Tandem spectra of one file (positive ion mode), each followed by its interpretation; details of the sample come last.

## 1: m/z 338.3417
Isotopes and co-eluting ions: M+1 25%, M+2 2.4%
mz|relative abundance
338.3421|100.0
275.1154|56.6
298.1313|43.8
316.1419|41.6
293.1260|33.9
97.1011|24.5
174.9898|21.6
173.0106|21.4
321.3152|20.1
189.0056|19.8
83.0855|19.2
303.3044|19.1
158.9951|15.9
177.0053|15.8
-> Mass differences fit NH3 to 321.3152, H2O + NH3 to 303.3044. Fragments: 321.3152 C22H41O+, 97.1011 C7H13+, 83.0855 C6H11+. Best ion formula, uncertain: C22H44NO+. Much of the strong signal is not assigned to this ion. RT = 24.3 min Collision energy 25.

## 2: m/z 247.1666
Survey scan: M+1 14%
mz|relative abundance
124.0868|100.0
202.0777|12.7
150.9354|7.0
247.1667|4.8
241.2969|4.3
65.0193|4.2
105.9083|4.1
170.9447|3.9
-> The ion at 124.0868 would be the monomer if this is a proton-bound dimer. Fragments with one fitting formula: 124.0868 C6H10N3+. Ranked ion formulas (unconfirmed): C12H19N6+ (41% of fragment height). RT = 29.0 min Collision energy 25.

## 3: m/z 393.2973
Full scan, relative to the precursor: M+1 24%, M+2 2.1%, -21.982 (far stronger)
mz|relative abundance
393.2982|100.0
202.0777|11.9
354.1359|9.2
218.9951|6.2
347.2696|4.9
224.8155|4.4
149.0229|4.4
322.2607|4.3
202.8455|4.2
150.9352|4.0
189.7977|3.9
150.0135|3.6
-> Composition C22H42NaO4+; not identified further. This ion alone may not settle the call. RT = 18.4 min Collision energy 25.

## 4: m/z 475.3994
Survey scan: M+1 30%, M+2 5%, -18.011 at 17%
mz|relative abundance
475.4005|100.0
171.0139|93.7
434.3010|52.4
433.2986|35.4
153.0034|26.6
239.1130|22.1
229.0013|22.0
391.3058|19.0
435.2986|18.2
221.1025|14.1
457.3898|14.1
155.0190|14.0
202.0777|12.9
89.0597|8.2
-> Mass differences fit H2O to 457.3898. Fragments with one fitting formula: 89.0597 C4H9O2+. RT = 26.6 min Collision energy 25.

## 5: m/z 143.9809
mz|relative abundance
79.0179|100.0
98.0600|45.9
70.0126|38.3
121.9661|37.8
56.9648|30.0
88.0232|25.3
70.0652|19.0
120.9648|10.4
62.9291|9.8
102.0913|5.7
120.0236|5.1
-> Not annotated. The spectrum may be mixed. RT = 35.0 min Collision energy 25.

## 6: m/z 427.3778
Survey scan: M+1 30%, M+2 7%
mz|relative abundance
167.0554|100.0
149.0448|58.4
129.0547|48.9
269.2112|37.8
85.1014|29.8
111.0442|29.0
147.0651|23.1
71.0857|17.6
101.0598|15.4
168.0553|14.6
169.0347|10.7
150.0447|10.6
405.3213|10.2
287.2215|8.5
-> Fragments: 269.2112 C16H29O3+, 129.0547 C6H9O3+, 85.1014 C6H13+. Ion C26H51O4+, likely [M+H]+ of C26H50O4; structure open. Much of the strong signal is not assigned to this ion. RT = 23.0 min Collision energy 25.

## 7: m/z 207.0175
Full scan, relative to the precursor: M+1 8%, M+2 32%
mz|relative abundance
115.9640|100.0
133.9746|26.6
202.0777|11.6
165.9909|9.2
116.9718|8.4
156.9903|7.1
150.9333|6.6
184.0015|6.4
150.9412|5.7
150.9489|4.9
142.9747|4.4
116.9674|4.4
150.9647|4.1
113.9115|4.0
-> Reads as inorganic or metal-containing ion. RT = 34.3 min Collision energy 25.

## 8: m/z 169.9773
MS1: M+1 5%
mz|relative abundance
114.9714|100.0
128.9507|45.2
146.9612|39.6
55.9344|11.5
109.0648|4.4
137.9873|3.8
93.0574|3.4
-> Reads as inorganic or metal-containing ion. RT = 39.1 min Collision energy 25.

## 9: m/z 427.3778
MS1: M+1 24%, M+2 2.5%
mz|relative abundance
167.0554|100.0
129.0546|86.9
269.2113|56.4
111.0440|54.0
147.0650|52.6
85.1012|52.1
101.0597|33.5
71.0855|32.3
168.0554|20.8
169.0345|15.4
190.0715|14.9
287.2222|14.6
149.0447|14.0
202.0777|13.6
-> Fragment formulas: 269.2113 C16H29O3+, 129.0546 C6H9O3+, 111.0440 C6H7O2+. Ion C26H51O4+, likely [M+H]+ of C26H50O4; structure open. Likely class: Fatty Acyls. RT = 20.5 min Collision energy 25.
Ranked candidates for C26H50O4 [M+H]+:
  bis(8-methylnonyl) hexanedioate, CC(C)CCCCCCCOC(=O)CCCCC(=O)OCCCCCCCC(C)C, p=0.21
  didecyl hexanedioate, CCCCCCCCCCOC(=O)CCCCC(=O)OCCCCCCCCCC, p=0.05
  CC(C)CCCC(C)CCOC(=O)CCCCC(=O)OCCC(C)CCCC(C)C (in silico), p=0.04
  bis(5-methyl-2-propan-2-ylhexyl) hexanedioate, CC(C)CCC(COC(=O)CCCCC(=O)OCC(CCC(C)C)C(C)C)C(C)C, p=0.04
  bis(2-ethyloctyl) hexanedioate, CCCCCCC(CC)COC(=O)CCCCC(=O)OCC(CC)CCCCCC, p=0.04
  something else, p=0.62

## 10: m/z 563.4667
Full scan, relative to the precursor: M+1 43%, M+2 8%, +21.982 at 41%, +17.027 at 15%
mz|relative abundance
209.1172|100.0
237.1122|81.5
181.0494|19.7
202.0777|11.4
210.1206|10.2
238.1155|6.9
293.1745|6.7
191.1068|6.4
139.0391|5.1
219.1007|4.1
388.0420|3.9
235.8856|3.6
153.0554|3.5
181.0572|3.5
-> Fragment formulas: 293.1745 C17H25O4+, 237.1122 C13H17O4+, 209.1172 C12H17O3+, 181.0494 C9H9O4+. Best ion formula, uncertain: C35H63O5+. RT = 33.7 min Collision energy 25.

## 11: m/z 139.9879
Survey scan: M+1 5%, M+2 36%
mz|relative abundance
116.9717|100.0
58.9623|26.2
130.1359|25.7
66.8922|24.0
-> Reads as inorganic or metal-containing ion. RT = 31.5 min Collision energy 25.

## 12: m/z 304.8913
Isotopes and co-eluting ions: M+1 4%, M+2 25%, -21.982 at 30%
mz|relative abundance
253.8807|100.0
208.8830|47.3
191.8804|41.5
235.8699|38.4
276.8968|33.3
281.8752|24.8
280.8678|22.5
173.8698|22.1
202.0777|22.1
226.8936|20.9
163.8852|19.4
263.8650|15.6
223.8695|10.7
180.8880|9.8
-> Reads as inorganic or metal-containing ion. RT = 36.0 min Collision energy 25.

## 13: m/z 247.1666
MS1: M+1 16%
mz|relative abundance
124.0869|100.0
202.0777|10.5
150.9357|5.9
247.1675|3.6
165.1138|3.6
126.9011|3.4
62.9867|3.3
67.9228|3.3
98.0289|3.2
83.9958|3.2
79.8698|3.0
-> The ion at 124.0869 would be the monomer if this is a proton-bound dimer. Fragments with one fitting formula: 124.0869 C6H10N3+. Ranked ion formulas (unconfirmed): C12H19N6+ (42% of fragment height). RT = 30.8 min Collision energy 25.

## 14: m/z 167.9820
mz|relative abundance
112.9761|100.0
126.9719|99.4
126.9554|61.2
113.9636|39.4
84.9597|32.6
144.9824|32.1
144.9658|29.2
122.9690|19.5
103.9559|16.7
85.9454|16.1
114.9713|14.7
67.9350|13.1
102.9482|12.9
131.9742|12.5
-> Reads as inorganic or metal-containing ion. RT = 36.2 min Collision energy 25.

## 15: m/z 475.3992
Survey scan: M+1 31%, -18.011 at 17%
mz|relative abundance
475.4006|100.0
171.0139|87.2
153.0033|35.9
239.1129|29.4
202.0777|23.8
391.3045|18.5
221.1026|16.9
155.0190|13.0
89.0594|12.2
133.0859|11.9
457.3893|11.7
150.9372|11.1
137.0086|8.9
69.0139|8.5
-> Mass differences fit H2O to 457.3893. Fragments with one fitting formula: 133.0859 C6H13O3+, 89.0594 C4H9O2+. RT = 20.3 min Collision energy 25.

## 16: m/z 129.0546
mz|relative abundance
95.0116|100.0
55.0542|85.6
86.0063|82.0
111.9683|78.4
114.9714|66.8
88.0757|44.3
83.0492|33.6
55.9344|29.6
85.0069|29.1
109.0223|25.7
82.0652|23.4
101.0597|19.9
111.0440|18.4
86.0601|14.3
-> Mass differences fit CH2O2 to 83.0492, C2H2O3 to 55.0542. Fragments: 83.0492 C5H7O+, 55.0542 C4H7+. Best ion formula, uncertain: C6H9O3+. Much of the strong signal is not assigned to this ion. The spectrum may be mixed. RT = 36.2 min Collision energy 25.

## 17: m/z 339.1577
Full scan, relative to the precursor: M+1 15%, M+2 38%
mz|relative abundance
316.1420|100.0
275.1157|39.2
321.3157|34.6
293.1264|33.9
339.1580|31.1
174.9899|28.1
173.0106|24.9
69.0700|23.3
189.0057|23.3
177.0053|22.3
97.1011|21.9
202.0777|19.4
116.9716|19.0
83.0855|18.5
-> Fragments with one fitting formula: 97.1011 C7H13+, 83.0855 C6H11+, 69.0700 C5H9+. RT = 24.3 min Collision energy 25.

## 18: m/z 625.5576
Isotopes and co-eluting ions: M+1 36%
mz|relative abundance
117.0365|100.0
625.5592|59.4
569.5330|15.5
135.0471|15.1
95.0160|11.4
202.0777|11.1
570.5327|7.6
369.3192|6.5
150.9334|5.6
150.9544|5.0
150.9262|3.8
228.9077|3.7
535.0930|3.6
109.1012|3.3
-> Ranked ion formulas (unconfirmed): C39H77O3S+ (64% of fragment height). RT = 27.5 min Collision energy 25.

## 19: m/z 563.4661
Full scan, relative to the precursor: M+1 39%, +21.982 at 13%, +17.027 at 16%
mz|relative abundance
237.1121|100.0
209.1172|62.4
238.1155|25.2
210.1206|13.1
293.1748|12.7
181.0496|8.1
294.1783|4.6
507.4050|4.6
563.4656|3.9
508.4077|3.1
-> Best ion formula, uncertain: C35H63O5+. The call may need more than this one scan. RT = 34.9 min Collision energy 25.

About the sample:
Sample origin: Homo sapiens
MS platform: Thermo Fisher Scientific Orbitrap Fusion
Study design: The study asks whether maternal vitamin D status relates to neuroactive metabolites in breast milk and in the stool of breastfed infants. Three mother-infant dyads with sufficient and three with deficient maternal serum vitamin D were compared by untargeted LC-MS/MS of milk and stool.
Clinical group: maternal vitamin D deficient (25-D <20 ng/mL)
Extract: methanol
Material: breast milk
Sample: vitamin d status: Low; chromatography: Reversed phase; Phenomenex Luna C18 (100 mm x 1 mm, 3-micron, 100 angstrom Pore)
Project: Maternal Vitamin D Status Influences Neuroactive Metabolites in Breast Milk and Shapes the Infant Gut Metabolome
